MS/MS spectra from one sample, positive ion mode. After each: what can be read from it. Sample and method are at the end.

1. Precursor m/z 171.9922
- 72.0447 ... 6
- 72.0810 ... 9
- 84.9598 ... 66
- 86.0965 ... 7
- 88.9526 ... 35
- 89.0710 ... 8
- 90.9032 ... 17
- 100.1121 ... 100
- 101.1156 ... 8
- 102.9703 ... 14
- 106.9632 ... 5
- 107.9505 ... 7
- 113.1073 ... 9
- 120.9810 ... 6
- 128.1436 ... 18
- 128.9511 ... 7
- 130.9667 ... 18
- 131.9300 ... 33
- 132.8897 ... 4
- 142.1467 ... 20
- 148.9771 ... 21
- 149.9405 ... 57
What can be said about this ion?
Not annotated. Retention time: 14 s.

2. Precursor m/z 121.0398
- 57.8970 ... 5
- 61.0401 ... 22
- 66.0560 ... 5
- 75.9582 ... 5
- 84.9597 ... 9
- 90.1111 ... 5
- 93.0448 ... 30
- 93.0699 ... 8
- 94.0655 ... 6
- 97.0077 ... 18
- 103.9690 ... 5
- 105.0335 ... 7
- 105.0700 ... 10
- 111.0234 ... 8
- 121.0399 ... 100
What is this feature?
Likely formula C6H4N2O ([M+H]+, ion C6H5N2O+). Retention time: 20 s.

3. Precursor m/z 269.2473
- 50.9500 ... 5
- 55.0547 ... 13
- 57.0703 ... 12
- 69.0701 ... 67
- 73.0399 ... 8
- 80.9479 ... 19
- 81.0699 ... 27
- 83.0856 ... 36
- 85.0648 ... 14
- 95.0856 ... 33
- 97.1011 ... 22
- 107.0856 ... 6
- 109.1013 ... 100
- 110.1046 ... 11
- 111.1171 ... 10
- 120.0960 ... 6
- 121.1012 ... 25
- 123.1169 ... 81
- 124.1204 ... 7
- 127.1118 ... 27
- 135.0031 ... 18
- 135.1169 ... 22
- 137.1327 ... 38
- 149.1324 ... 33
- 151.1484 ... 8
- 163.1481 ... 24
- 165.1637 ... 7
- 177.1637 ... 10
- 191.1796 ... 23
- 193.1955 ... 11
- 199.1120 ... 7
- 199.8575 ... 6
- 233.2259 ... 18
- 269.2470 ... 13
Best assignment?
Likely formula C17H32O2 ([M+H]+, ion C17H33O2+). Confidence 0.86. Retention time: 339 s.
Chance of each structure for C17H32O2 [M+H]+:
- CC(O)CC1C(C)(O)CCC2C(C)(C)CCCC21C, p=0.16
- something else, p=0.84

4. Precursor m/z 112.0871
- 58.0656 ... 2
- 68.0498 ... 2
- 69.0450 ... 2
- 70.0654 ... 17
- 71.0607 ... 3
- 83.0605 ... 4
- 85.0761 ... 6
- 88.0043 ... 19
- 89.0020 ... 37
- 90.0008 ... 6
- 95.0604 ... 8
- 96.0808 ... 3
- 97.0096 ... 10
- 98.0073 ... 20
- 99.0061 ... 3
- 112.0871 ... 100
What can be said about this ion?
The ion is C5H10N3+. A better scan would help confirm this. Retention time: 496 s.

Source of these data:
Sample metadata: blank injection
MassIVE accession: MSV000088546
